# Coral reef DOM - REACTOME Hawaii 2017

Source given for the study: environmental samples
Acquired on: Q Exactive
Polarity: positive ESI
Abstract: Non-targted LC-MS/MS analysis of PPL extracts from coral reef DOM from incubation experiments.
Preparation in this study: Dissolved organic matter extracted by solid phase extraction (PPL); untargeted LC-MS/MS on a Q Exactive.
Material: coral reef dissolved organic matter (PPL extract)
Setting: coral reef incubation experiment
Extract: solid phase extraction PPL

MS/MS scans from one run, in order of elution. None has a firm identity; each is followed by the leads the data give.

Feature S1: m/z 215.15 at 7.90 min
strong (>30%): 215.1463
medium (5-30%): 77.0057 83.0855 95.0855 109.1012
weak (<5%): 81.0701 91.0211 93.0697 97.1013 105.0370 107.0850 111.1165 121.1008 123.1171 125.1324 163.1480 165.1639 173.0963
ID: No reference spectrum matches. No formula scored well. Fragments with one fitting formula: 163.1480 C12H19+, 125.1324 C9H17+, 109.1012 C8H13+, 107.0850 C8H11+, 97.1013 C7H13+, 95.0855 C7H11+, 83.0855 C6H11+.

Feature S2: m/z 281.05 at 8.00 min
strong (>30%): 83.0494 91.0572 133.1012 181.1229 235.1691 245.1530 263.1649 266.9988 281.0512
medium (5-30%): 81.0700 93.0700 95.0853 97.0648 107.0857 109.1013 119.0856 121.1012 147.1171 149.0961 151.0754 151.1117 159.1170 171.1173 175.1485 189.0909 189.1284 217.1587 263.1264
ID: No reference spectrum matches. No formula scored well. Fragments with one fitting formula: 107.0857 C8H11+, 83.0494 C5H7O+.

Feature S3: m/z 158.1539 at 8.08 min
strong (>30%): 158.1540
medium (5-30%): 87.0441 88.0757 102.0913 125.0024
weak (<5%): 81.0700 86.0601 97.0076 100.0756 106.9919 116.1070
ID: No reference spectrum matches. No formula scored well. Fragments with one fitting formula: 116.1070 C6H14NO+, 102.0913 C5H12NO+, 100.0756 C5H10NO+, 88.0757 C4H10NO+, 86.0601 C4H8NO+.

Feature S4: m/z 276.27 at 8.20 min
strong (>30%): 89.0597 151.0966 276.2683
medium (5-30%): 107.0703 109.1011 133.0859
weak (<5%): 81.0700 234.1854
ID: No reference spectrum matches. No formula scored well. Fragments with one fitting formula: 109.1011 C8H13+.

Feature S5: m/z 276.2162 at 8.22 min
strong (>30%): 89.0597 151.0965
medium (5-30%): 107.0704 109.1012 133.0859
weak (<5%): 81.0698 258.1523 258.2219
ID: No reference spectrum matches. No formula scored well. Fragments with one fitting formula: 151.0965 C6H15O4+, 133.0859 C6H13O3+, 107.0704 C4H11O3+, 89.0597 C4H9O2+. Commonly read as 133.0859 (polyethylene glycol unit), 89.0597 (polyethylene glycol unit), though other structures fit.

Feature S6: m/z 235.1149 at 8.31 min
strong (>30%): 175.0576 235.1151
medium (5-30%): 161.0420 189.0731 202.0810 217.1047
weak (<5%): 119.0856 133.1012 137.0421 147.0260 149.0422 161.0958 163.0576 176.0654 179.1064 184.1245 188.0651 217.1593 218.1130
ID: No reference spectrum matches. No formula scored well.

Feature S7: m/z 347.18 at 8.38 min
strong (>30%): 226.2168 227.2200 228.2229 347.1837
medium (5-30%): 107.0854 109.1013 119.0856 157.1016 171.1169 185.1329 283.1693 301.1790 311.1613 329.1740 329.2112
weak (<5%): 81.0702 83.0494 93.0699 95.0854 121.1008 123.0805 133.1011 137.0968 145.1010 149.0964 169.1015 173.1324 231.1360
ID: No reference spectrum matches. No formula scored well. Fragments with one fitting formula: 173.1324 C13H17+, 171.1169 C13H15+, 169.1015 C13H13+, 157.1016 C12H13+, 149.0964 C10H13O+, 145.1010 C11H13+, 133.1011 C10H13+, 123.0805 C8H11O+, 121.1008 C9H13+, 119.0856 C9H11+, 109.1013 C8H13+, 107.0854 C8H11+, 95.0854 C7H11+, 93.0699 C7H9+, 83.0494 C5H7O+, 81.0702 C6H9+.

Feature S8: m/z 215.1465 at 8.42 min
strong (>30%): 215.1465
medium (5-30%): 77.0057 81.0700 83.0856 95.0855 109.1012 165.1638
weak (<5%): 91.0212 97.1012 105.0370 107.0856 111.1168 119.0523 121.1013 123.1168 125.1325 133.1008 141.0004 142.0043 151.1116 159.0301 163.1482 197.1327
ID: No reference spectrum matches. No formula scored well. Fragments with one fitting formula: 165.1638 C12H21+, 123.1168 C9H15+, 111.1168 C8H15+, 109.1012 C8H13+, 97.1012 C7H13+, 95.0855 C7H11+, 83.0856 C6H11+, 81.0700 C6H9+.

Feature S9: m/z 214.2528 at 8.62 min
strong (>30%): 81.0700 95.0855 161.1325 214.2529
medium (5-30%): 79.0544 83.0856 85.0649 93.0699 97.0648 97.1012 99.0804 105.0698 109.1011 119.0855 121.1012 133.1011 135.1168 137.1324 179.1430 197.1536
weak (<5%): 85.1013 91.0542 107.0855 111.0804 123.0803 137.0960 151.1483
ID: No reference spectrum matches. No formula scored well.

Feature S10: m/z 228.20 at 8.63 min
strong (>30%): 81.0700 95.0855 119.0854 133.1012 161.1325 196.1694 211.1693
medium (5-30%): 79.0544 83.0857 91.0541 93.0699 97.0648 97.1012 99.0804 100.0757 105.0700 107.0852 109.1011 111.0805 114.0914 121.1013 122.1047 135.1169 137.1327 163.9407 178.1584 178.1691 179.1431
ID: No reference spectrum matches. No formula scored well.

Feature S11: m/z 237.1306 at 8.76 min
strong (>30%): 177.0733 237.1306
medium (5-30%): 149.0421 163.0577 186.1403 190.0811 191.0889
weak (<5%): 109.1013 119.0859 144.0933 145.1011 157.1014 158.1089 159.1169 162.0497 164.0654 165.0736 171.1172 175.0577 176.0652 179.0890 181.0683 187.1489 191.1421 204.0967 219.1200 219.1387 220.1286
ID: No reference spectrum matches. No formula scored well.

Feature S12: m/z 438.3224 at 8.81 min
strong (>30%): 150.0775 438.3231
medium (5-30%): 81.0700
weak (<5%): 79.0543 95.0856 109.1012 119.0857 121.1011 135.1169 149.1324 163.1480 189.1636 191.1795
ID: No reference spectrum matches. No formula scored well. Fragments with one fitting formula: 150.0775 C6H8N5+, 81.0700 C6H9+.

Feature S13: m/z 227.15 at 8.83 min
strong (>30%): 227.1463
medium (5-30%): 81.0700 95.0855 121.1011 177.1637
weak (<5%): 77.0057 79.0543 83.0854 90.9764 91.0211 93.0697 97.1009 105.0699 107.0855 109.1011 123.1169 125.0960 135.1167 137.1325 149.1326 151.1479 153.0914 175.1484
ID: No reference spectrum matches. No formula scored well. Fragments with one fitting formula: 153.0914 C9H13O2+, 151.1479 C11H19+, 149.1326 C11H17+, 137.1325 C10H17+, 135.1167 C10H15+, 123.1169 C9H15+, 121.1011 C9H13+, 109.1011 C8H13+, 107.0855 C8H11+, 105.0699 C8H9+, 97.1009 C7H13+, 95.0855 C7H11+, 93.0697 C7H9+, 83.0854 C6H11+, 79.0543 C6H7+.

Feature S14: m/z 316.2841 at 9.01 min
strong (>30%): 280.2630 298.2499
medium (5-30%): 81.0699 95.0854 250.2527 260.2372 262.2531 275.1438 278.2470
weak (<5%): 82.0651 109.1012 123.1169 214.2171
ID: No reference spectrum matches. No formula scored well. Fragments with one fitting formula: 95.0854 C7H11+, 81.0699 C6H9+.

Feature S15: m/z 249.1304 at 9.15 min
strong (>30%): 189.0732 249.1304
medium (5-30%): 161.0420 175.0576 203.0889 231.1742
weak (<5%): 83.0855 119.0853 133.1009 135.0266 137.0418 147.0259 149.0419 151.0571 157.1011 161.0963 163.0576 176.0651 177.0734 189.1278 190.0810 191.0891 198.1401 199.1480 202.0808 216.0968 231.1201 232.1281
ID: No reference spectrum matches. No formula scored well. Fragments with one fitting formula: 83.0855 C6H11+.
